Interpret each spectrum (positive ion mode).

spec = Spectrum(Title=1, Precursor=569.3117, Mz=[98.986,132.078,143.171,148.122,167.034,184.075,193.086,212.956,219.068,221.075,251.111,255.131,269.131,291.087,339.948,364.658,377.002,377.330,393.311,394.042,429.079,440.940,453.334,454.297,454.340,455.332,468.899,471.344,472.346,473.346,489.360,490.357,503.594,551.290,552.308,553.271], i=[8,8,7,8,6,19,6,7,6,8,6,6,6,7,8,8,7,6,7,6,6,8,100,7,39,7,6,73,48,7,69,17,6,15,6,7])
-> Likely formula C28H50O8S ([M+Na]+, ion C28H50NaO8S+). tR 6.8 min.

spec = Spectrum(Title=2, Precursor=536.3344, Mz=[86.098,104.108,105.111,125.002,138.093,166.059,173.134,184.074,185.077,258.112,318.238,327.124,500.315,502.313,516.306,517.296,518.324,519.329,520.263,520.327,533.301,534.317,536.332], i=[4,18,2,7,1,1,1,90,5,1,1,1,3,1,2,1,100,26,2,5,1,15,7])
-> Tentative composition C26H51NO8P+. tR 6.8 min.

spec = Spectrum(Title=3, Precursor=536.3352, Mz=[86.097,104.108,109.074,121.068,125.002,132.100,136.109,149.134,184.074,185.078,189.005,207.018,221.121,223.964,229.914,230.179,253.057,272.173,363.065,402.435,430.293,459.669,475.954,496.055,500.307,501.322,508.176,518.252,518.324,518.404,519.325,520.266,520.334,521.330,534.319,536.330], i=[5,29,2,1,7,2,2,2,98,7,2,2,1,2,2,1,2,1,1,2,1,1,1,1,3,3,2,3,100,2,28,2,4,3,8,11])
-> Tentative composition C26H51NO8P+. A better scan would help confirm this. tR 6.8 min.

spec = Spectrum(Title=4, Precursor=516.2997, Mz=[104.111,106.116,124.075,124.994,126.023,143.088,145.101,147.120,157.101,159.117,189.125,195.093,200.036,213.167,227.147,227.179,255.207,274.988,285.219,300.121,304.134,316.159,319.235,337.251,338.255,355.269,371.040,406.868,462.266,463.275,464.297,480.281,481.142,481.241,481.283,482.275], i=[9,7,10,11,72,10,7,12,12,34,10,7,9,12,12,7,8,8,8,12,7,10,8,14,16,18,8,7,63,37,9,100,8,9,18,15], label=["","","","C5H3NOS+•","C2H8NO3S+","","","C8H19S+","C12H13+","C12H15+","","","","","C13H23OS+","","","","","C14H20O7+•","","C15H26NO4S+","","","C16H36NO6+","C21H39O2S+","","","","C23H43O7S+ loss of C3H3N","","C26H42NO5S+ loss of 2 H2O","","","",""])
-> [M+H]+ of C26H45NO7S; a weak lead is Taurocholic acid, CC(CCC(=O)NCCS(=O)(=O)O)C1CCC2C3C(O)CC4CC(O)CCC4(C)C3CC(O)C12C or something close to it. tR 6.8 min.
Structure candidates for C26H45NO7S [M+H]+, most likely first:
taurohyocholic acid, CC(CCC(=O)NCCS(=O)(=O)O)C1CCC2C3C(O)C(O)C4CC(O)CCC4(C)C3CCC12C (0.26)
CC(CCC(=O)NCCS(=O)(=O)O)C1CCC2C3(O)CCC4CC(O)CCC4(C)C3CC(O)C12C (0.07)
Taurocholic acid, CC(CCC(=O)NCCS(=O)(=O)O)C1CCC2C3C(O)CC4CC(O)CCC4(C)C3CC(O)C12C (0.05)
other (0.62)

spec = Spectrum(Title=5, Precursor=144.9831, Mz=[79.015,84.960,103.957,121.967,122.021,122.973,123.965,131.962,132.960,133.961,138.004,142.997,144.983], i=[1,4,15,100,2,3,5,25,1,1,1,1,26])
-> Probably not a sample metabolite as such: chromium adduct ion, CrC2H7NO3+. A better scan would help confirm this. tR 6.8 min.

spec = Spectrum(Title=6, Precursor=516.2988, Mz=[104.106,126.022,133.061,147.118,148.011,157.102,159.117,161.134,165.125,184.074,185.138,197.134,208.075,209.137,213.158,227.139,236.097,262.110,285.083,319.234,337.255,349.226,355.260,373.284,389.037,405.417,438.916,450.273,462.271,463.273,464.288,480.279,481.282,489.066,495.146,498.268], i=[14,64,7,14,7,7,21,20,8,14,16,7,14,8,11,17,9,7,7,18,28,7,20,11,8,8,7,7,61,40,9,100,38,7,7,14], label=["","C2H8NO3S+","","C11H15+","","C12H13+","C12H15+","C12H17+","","C9H12O4+•","","C15H17+","C11H12O4+•","C13H21S+","","","","","","C20H33NS+•","C24H33O+","","","","","","","","","C23H43O7S+ loss of C3H3N","","C26H42NO5S+ loss of 2 H2O","","","","C26H42O7S+•"])
-> Likely formula C26H45NO7S ([M+H]+, ion C26H46NO7S+). tR 6.8 min.
Structure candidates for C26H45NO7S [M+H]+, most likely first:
taurohyocholic acid, CC(CCC(=O)NCCS(=O)(=O)O)C1CCC2C3C(O)C(O)C4CC(O)CCC4(C)C3CCC12C (0.26)
CC(CCC(=O)NCCS(=O)(=O)O)C1CCC2C3(O)CCC4CC(O)CCC4(C)C3CC(O)C12C (0.18)
other (0.56)

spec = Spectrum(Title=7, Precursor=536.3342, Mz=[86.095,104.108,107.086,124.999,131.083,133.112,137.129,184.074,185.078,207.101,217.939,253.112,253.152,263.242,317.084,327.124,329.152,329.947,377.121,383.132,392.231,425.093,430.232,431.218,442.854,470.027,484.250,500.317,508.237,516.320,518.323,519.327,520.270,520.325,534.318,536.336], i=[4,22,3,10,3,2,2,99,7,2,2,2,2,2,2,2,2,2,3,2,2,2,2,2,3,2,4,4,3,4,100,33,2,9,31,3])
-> Tentative composition C26H51NO8P+. A better scan would help confirm this. tR 6.8 min.

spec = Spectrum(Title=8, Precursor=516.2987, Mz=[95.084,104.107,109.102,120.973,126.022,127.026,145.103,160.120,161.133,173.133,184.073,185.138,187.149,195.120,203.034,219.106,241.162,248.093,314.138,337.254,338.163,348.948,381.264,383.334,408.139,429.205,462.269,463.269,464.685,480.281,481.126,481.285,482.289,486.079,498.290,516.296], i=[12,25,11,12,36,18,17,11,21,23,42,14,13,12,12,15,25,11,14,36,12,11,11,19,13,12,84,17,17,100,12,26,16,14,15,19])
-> Losses from the precursor: H2O to 498.290, 3 H2O to 462.269. Fragments with one fitting formula: 173.133 C13H17+, 161.133 C12H17+, 109.102 C8H13+, 104.107 C5H14NO+. Possible markers: 104.107 (choline). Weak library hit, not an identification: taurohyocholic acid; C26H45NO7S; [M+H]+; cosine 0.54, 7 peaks. tR 6.9 min.

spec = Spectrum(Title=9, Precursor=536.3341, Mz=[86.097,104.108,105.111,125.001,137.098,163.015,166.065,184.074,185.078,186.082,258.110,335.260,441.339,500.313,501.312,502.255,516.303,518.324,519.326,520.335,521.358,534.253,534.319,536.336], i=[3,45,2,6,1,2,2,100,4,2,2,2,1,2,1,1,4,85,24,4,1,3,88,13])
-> Likely formula C26H50NO8P ([M+H]+, ion C26H51NO8P+). tR 6.9 min.

spec = Spectrum(Title=10, Precursor=609.3634, Mz=[83.083,104.110,107.082,141.089,145.120,153.019,159.079,173.114,178.060,183.115,184.074,245.071,251.178,269.195,271.203,272.210,287.125,330.090,338.263,344.204,352.195,373.137,384.194,397.309,398.311,415.318,416.328,433.332,434.337,471.183,494.229,499.091,529.118,606.292,607.305,609.361], i=[6,7,4,4,11,5,5,6,5,4,10,5,6,17,8,9,4,5,5,5,7,5,4,8,5,19,10,100,34,5,7,5,5,8,6,8], label=["","","","","","C7H5O4+","","","","","C9H12O4+•","","","","","","","","","","","","","","","","","C27H45O4+","","","","","","","","C33H53O10+ (precursor)"])
-> Tentative composition C33H53O10+. The call may need more than this one scan. tR 6.9 min.

spec = Spectrum(Title=11, Precursor=534.3190, Mz=[86.098,104.108,105.112,125.001,146.102,151.114,166.064,184.074,185.078,186.079,277.213,393.782,419.185,462.282,480.284,498.274,516.314,517.313,518.324,519.331,534.319], i=[9,43,3,6,1,1,1,86,3,2,1,1,1,1,2,1,4,1,27,7,100], label=["C5H12N+","C5H14NO+","","C2H6O4P+","","","","C5H15NO4P+","","","","","","","","","","","","","C26H49NO8P+ (precursor)"])
-> A weak lead: PC 18:2, C26H48NO8P, [M+H]+. tR 6.9 min.

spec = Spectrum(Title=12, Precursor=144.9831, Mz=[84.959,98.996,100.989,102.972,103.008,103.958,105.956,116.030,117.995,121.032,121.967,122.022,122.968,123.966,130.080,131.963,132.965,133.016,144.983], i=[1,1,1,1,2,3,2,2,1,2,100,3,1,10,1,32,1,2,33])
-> Likely inorganic or metal-containing ion. tR 6.9 min.

spec = Spectrum(Title=13, Precursor=560.3345, Mz=[85.029,104.109,111.078,116.964,124.998,131.088,133.081,157.095,158.105,184.075,185.131,186.078,197.076,271.198,275.201,301.947,306.971,307.156,330.017,330.899,373.233,388.939,395.329,435.243,437.483,445.259,447.656,466.401,467.172,480.311,499.232,532.252,542.327,543.327,557.302,558.322], i=[9,41,9,10,13,13,9,9,9,100,10,8,11,8,8,8,8,10,8,9,8,8,9,9,10,8,10,8,9,10,16,8,99,39,8,24], label=["C4H5O2+","","","","","","","","","C5H15NO4P+","","","","","C18H27O2+","","","C17H23O5+","","","","","","","","","","","","C23H47NO7P+ loss of C5H4O","","","C28H49NO7P+ loss of H2O","","",""])
-> Likely formula C28H50NO8P ([M+H]+, ion C28H51NO8P+). tR 6.9 min.

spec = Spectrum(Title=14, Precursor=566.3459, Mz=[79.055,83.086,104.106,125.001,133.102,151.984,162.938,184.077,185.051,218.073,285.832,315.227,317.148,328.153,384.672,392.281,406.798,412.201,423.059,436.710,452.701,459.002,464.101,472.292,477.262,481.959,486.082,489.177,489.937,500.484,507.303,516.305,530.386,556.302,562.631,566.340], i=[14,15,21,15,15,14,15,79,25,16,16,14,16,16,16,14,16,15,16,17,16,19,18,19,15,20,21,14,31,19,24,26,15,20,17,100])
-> Fragments with one fitting formula: 133.102 C10H13+, 83.086 C6H11+, 79.055 C6H7+. tR 6.9 min.

spec = Spectrum(Title=15, Precursor=534.3188, Mz=[80.949,104.108,123.038,125.001,126.026,131.010,133.066,147.072,159.118,163.017,166.066,184.074,185.082,186.077,195.098,201.087,205.004,245.117,385.154,387.055,413.273,435.262,453.268,464.016,468.723,474.915,480.282,495.316,498.291,505.189,507.298,508.317,518.316,520.352,531.279,534.321], i=[7,19,3,8,3,3,5,4,4,3,4,100,10,3,8,4,4,3,4,3,3,5,7,3,4,3,3,7,5,4,17,4,10,7,4,65], label=["","C5H14NO+","","C2H6O4P+","","","C9H9O+","","C12H15+","","C12H8N+","C5H15NO4P+","C9H13O4+","","","","","","","","","","","","","","","","","","","","","","","C26H49NO8P+ (precursor)"])
-> Likely the lipid PC 18:2 (C26H48NO8P, [M+H]+). tR 6.9 min.

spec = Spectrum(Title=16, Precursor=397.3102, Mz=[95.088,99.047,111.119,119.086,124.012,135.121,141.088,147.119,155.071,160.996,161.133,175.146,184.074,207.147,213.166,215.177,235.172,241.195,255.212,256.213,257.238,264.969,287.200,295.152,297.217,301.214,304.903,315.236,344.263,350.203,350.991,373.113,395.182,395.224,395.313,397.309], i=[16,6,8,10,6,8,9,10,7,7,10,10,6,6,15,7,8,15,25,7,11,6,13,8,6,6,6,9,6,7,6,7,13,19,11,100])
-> Fragments with one fitting formula: 161.133 C12H17+, 155.071 C8H11O3+, 119.086 C9H11+. tR 6.9 min.

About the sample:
Species: Mus musculus
MS platform: maXis 4G
Study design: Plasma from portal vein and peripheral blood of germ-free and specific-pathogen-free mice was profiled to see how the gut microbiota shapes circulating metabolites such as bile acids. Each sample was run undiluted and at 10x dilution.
Sample: setting: germ-free; dose: undiluted; extract: methanol; material: portal vein blood plasma
Dataset: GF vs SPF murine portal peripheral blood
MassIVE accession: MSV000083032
